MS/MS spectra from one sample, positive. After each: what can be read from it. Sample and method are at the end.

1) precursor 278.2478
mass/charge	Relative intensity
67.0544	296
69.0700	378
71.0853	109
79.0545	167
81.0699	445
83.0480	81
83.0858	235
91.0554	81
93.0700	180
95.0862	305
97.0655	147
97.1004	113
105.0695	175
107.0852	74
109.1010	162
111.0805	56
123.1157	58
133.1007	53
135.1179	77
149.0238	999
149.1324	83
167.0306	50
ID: Best ion formula, uncertain: C18H32NO+. Estimated probability 0.88. It comes off at 9.3 min.
Peaks:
- m/z 149.1324 C11H17+
- m/z 135.1179 C10H15+
- m/z 133.1007 C10H13+
- m/z 111.0805 C7H11O+
- m/z 109.1010 C8H13+
- m/z 107.0852 C8H11+
- m/z 105.0695 C8H9+
- m/z 97.0655 C6H9O+
- m/z 95.0862 C7H11+
- m/z 93.0700 C7H9+
- m/z 91.0554 C7H7+
- m/z 83.0858 C6H11+
- m/z 81.0699 C6H9+
- m/z 79.0545 C6H7+
- m/z 71.0853 C5H11+
- m/z 69.0700 C5H9+
- m/z 67.0544 C5H7+

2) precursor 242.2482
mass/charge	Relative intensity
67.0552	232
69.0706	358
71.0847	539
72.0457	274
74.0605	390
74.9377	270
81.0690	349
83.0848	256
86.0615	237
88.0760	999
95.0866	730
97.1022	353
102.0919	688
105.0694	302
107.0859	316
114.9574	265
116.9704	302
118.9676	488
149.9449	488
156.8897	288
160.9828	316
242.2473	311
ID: Likely formula C15H31NO ([M+H]+, ion C15H32NO+). It comes off at 9.7 min.

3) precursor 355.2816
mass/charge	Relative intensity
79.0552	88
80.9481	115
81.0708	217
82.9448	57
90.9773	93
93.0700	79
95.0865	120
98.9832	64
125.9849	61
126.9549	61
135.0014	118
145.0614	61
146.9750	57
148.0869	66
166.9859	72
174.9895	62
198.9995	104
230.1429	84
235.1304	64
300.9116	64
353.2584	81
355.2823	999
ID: Small ions: 148.0869 C8H10N3+, 95.0865 C7H11+, 93.0700 C7H9+, 81.0708 C6H9+, 79.0552 C6H7+. No confident formula. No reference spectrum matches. It comes off at 9.7 min.

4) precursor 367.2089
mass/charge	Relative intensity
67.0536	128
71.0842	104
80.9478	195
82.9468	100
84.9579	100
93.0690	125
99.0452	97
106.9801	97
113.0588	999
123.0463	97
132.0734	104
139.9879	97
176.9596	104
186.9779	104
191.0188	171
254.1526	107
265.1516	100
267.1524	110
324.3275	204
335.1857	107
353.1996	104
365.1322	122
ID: Best ion formula, uncertain: C18H32NaO6+. It comes off at 9.1 min.

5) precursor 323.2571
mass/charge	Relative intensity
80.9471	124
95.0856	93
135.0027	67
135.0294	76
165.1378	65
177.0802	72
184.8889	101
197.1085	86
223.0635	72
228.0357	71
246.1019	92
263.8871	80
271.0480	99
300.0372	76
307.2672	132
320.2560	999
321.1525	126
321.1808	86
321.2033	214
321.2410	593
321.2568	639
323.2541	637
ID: Small ions: 95.0856 C7H11+. No confident formula. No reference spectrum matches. It comes off at 9.3 min.

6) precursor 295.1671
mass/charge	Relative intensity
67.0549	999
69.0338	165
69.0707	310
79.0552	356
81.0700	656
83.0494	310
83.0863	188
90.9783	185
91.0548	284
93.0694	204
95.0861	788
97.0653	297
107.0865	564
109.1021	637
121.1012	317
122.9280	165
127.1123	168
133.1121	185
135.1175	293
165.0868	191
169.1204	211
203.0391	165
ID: [M+H]+ of C15H22N2O4; a weak lead is H-Tyr-Leu-OH, CC(C)CC(NC(=O)C(N)Cc1ccc(O)cc1)C(=O)O or something close to it. The call may need more than this one scan. Estimated probability 0.63. It comes off at 9.2 min.
Peaks:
- m/z 165.0868 C5H13N2O4+
- m/z 135.1175 C10H15+
- m/z 127.1123 C8H15O+
- m/z 121.1012 C9H13+
- m/z 109.1021 C8H13+
- m/z 107.0865 C8H11+
- m/z 97.0653 C6H9O+
- m/z 95.0861 C7H11+
- m/z 93.0694 C7H9+
- m/z 91.0548 C7H7+
- m/z 83.0863 C6H11+
- m/z 83.0494 C5H7O+
- m/z 81.0700 C6H9+
- m/z 79.0552 C6H7+
- m/z 69.0707 C5H9+
- m/z 69.0338 C4H5O+
- m/z 67.0549 C5H7+
Candidates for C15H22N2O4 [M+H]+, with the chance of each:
- H-Tyr-Ile-OH, CCC(C)C(NC(=O)C(N)Cc1ccc(O)cc1)C(=O)O: 0.26
- H-Tyr-Leu-OH, CC(C)CC(NC(=O)C(N)Cc1ccc(O)cc1)C(=O)O: 0.10
- other: 0.64

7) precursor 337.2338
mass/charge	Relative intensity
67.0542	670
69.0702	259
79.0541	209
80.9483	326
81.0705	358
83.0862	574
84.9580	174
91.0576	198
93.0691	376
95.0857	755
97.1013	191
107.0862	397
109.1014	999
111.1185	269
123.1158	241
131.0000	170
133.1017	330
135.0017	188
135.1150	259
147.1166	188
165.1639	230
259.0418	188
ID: Small ions: 165.1639 C12H21+, 133.1017 C10H13+, 109.1014 C8H13+, 107.0862 C8H11+, 97.1013 C7H13+, 95.0857 C7H11+, 83.0862 C6H11+, 81.0705 C6H9+, 79.0541 C6H7+, 69.0702 C5H9+, 67.0542 C5H7+. No confident formula. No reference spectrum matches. It comes off at 9.5 min.

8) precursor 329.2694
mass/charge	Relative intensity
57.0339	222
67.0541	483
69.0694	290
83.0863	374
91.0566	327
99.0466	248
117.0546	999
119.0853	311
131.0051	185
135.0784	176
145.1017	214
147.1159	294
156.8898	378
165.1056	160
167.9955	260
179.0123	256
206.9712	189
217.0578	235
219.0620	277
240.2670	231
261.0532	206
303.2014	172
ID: Best ion formula, uncertain: C19H37O4+. Much of the strong signal is not assigned to this ion. It comes off at 9.2 min.

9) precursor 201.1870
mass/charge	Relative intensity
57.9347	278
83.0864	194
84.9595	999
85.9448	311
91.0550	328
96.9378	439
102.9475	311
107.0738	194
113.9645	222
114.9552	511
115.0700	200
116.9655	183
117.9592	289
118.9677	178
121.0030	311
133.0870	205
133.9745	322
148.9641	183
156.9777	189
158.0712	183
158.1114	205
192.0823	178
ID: Small ions: 83.0864 C6H11+. No confident formula. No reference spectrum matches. It comes off at 9.3 min.

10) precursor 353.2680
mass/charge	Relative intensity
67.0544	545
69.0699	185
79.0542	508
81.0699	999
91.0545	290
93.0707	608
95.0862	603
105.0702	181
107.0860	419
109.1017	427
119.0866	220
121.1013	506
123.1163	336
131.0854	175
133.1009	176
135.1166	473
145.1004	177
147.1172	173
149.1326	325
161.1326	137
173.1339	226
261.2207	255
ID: A weak lead: MG 18:3, C21H36O4, [M+H]+. Estimated probability 0.57. It comes off at 9.5 min.
Peaks:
- m/z 261.2207 C18H29O+
- m/z 173.1339 C13H17+
- m/z 161.1326 C12H17+
- m/z 149.1326 C11H17+
- m/z 147.1172 C11H15+
- m/z 135.1166 C10H15+
- m/z 133.1009 C10H13+
- m/z 131.0854 C10H11+
- m/z 123.1163 C9H15+
- m/z 121.1013 C9H13+
- m/z 119.0866 C9H11+
- m/z 109.1017 C8H13+
- m/z 107.0860 C8H11+
- m/z 105.0702 C8H9+
- m/z 95.0862 C7H11+
- m/z 93.0707 C7H9+
- m/z 91.0545 C7H7+
- m/z 81.0699 C6H9+
- m/z 79.0542 C6H7+
- m/z 69.0699 C5H9+
- m/z 67.0544 C5H7+

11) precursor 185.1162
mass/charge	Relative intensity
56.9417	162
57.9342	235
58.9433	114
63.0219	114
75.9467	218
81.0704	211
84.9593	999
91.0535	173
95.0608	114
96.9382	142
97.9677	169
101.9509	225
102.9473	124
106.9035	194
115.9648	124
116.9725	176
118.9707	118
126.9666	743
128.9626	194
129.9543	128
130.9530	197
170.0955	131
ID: Small ions: 81.0704 C6H9+. No confident formula. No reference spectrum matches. It comes off at 8.9 min.

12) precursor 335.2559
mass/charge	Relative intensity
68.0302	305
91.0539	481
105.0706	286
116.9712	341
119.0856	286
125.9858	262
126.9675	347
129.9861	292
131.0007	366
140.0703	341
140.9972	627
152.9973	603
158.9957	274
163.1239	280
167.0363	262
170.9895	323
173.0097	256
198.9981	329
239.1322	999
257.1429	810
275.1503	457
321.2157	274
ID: Small ions: 119.0856 C9H11+, 105.0706 C8H9+, 91.0539 C7H7+. Often a marker: 91.0539 (benzyl or tropylium); isomers are possible. No confident formula. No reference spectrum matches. It comes off at 9.2 min.

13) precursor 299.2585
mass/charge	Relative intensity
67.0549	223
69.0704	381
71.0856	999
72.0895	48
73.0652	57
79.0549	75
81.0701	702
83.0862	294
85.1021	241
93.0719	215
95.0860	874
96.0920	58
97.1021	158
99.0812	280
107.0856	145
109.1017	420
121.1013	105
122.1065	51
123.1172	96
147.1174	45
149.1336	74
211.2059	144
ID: A weak lead: MG 15:0, C18H36O4, [M+H-H2O]+. Estimated probability 0.54. It comes off at 9.4 min.
Peaks:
- m/z 211.2059 C14H27O+
- m/z 149.1336 C11H17+
- m/z 147.1174 C11H15+
- m/z 123.1172 C9H15+
- m/z 121.1013 C9H13+
- m/z 109.1017 C8H13+
- m/z 107.0856 C8H11+
- m/z 99.0812 C6H11O+
- m/z 97.1021 C7H13+
- m/z 95.0860 C7H11+
- m/z 85.1021 C6H13+
- m/z 83.0862 C6H11+
- m/z 81.0701 C6H9+
- m/z 79.0549 C6H7+
- m/z 73.0652 C4H9O+
- m/z 71.0856 C5H11+
- m/z 69.0704 C5H9+
- m/z 67.0549 C5H7+

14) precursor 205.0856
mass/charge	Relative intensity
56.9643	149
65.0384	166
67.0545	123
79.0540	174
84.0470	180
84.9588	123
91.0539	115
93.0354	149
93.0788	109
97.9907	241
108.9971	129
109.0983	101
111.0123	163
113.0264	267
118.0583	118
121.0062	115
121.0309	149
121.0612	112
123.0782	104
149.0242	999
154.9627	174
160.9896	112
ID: Likely formula C12H12O3 ([M+H]+, ion C12H13O3+). Much of the strong signal is not assigned to this ion. It comes off at 9.2 min.

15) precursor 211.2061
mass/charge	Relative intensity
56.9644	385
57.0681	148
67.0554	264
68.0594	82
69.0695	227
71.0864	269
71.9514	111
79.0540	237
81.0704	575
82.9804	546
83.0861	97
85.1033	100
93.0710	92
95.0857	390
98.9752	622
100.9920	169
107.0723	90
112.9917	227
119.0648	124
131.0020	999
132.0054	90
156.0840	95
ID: Best ion formula, uncertain: C14H27O+. The call may need more than this one scan. Much of the strong signal is not assigned to this ion. It comes off at 9.6 min.

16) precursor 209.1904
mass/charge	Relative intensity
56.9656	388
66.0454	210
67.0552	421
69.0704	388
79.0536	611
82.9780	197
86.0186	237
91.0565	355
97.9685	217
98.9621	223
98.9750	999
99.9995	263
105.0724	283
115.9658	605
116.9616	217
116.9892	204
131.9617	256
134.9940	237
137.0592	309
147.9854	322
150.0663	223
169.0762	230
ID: Best ion formula, uncertain: C14H25O+. Much of the strong signal is not assigned to this ion. It comes off at 9.5 min.

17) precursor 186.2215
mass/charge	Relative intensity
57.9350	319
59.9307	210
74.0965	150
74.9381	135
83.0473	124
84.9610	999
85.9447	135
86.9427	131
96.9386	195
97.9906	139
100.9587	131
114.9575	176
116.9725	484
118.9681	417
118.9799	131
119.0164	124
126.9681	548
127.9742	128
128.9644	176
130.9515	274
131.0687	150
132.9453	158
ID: Best ion formula, uncertain: C12H28N+. Much of the strong signal is not assigned to this ion. It comes off at 9.3 min.

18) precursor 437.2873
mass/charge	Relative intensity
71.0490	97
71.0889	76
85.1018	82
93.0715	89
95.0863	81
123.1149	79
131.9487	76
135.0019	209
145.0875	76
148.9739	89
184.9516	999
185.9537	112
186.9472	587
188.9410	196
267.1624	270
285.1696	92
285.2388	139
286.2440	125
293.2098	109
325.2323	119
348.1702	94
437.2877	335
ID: Small ions: 95.0863 C7H11+, 85.1018 C6H13+. No confident formula. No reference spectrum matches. It comes off at 9.6 min.

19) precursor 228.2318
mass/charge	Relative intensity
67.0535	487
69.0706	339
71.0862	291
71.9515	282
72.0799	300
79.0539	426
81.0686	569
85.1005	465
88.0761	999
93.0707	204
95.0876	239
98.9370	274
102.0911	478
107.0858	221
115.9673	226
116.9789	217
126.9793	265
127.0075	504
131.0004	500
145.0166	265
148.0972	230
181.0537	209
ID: [M+H]+ of C14H29NO; a weak lead is Tetradecanamide, CCCCCCCCCCCCCC(N)=O or something close to it. Much of the strong signal is not assigned to this ion. It comes off at 9.3 min.

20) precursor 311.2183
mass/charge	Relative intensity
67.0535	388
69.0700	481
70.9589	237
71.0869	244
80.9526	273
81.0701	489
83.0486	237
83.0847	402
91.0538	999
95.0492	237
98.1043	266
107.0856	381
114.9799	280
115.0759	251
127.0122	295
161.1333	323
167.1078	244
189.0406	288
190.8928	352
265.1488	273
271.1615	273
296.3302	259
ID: Small ions: 107.0856 C8H11+, 81.0701 C6H9+, 71.0869 C5H11+, 69.0700 C5H9+. No confident formula. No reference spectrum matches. It comes off at 9.0 min.

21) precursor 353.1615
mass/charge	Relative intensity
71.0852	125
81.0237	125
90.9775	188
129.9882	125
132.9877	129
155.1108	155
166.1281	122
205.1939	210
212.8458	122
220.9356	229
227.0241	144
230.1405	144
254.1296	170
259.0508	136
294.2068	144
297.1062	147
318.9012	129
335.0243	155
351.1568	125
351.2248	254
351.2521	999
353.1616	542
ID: Small ions: 71.0852 C5H11+. No confident formula. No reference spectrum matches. It comes off at 9.1 min.

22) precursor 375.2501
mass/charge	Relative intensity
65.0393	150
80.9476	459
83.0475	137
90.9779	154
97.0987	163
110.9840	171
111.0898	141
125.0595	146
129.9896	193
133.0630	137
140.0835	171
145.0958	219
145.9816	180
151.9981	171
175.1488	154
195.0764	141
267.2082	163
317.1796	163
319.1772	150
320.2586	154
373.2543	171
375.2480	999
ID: Small ions: 65.0393 C5H5+. No confident formula. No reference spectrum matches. It comes off at 9.5 min.

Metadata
Organism: Penicillium camemberti
Instrument: impact
Medium: cheese curd agar
Strain: SAM3
Treatment: monoculture (no partner)
Title: Fungi IKproject pooledbiologicalreplicates MS2
Tags: fungi
Repository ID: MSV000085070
